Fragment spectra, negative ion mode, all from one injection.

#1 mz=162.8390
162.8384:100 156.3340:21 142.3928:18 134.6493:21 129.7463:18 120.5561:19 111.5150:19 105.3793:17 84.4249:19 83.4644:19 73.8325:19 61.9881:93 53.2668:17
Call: Likely inorganic or metal-containing ion. This scan alone may not settle the call. Estimated probability 0.78. Retention time: 22.7 min. Energy setting: 35.

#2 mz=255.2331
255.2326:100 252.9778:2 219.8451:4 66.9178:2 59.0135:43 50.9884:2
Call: Likely formula C16H32O2 ([M-H]-, ion C16H31O2-). Estimated probability 0.79. Retention time: 22.7 min. Energy setting: 35.
Chance of each structure for C16H32O2 [M-H]-: tetradecan-2-yl acetate, CCCCCCCCCCCCC(C)OC(C)=O (5%) | Tetradecyl acetate, CCCCCCCCCCCCCCOC(C)=O (5%) | tetradecan-6-yl acetate, CCCCCCCCC(CCCCC)OC(C)=O (4%) | tetradecan-7-yl acetate, CCCCCCCC(CCCCCC)OC(C)=O (4%) | none of these (82%)
Assigned peaks: 255.2326 C16H31O2- precursor | 59.0135 C2H3O2- (C14H28 lost)

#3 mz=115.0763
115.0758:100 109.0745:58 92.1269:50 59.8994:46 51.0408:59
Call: Ion formula probably C6H11O2-. This scan alone may not settle the call. Much of the strong signal is not assigned to this ion. Retention time: 22.7 min. Energy setting: 35.

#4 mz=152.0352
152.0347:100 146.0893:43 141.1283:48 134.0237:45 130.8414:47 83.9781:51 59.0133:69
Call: Likely formula C7H7NO3 ([M-H]-, ion C7H6NO3-). Retention time: 22.7 min. Energy setting: 35.

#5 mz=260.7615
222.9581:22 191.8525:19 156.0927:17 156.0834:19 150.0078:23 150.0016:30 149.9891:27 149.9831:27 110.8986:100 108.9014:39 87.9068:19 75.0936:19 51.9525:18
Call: Likely inorganic or metal-containing ion. This scan alone may not settle the call. Estimated probability 0.78. Retention time: 22.7 min. Energy setting: 35.

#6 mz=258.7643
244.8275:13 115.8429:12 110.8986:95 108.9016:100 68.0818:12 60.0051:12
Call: Likely inorganic or metal-containing ion. Estimated probability 0.65. Retention time: 22.8 min. Energy setting: 35.

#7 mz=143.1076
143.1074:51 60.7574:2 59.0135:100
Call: Likely formula C8H16O2 ([M-H]-, ion C8H15O2-). This scan alone may not settle the call. Estimated probability 0.75. Retention time: 22.7 min. Energy setting: 35.
Chance of each structure for C8H16O2 [M-H]-: Hexyl acetate, CCCCCCOC(C)=O (22%) | none of these (78%)
Assigned peaks: 143.1074 C8H15O2- precursor | 59.0135 C2H3O2- (C6H12 lost)

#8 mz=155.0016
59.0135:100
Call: Ion formula probably C3H7O5S-. The call may need more than this one scan. Estimated probability 0.77. Retention time: 22.7 min. Energy setting: 35.
Chance of each structure for C3H8O5S [M-H]-: LLQ, O=S(=O)(O)CC(O)CO (45%) | 2,2-dihydroxypropane-1-sulfonic acid, CC(O)(O)CS(=O)(=O)O (3%) | none of these (52%)
Assigned peaks: 59.0135 C2H3O2- (CH4O3S lost)

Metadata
Species: Vibrio cholerae
Instrument: Thermo Fusion Orbitrap
Genotype: wild type
Method: hilic neg
Strain: N16961 background
Material: bacterial cells
Run details: sample source: Bacterial origin
Title: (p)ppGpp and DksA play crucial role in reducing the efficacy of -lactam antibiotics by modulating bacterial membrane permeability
